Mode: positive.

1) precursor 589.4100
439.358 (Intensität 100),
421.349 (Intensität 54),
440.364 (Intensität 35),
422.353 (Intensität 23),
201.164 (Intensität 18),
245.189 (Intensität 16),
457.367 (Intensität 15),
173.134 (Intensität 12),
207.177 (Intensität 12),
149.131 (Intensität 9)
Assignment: Ion C35H57O7+, likely [M+H]+ of C35H56O7; structure open. RT 5.0 min.

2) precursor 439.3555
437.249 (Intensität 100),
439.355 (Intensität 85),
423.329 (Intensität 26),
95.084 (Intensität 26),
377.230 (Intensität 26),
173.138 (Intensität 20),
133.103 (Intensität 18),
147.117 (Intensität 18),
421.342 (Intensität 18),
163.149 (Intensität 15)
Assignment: Tentative composition C30H47O2+. This scan alone may not settle the call. RT 5.8 min.

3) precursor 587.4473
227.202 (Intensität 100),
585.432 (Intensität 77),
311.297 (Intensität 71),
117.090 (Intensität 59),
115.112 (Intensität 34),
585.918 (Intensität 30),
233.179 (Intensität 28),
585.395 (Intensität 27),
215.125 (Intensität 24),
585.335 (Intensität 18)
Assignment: Fragments with one fitting formula: 115.112 C7H15O+. RT 8.5 min.

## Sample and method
Species: Homo sapiens
MS platform: maXis
Study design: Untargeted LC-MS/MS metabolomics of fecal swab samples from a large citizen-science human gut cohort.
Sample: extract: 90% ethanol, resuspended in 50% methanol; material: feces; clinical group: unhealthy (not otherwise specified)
Dataset: AmericanGut3K dataset
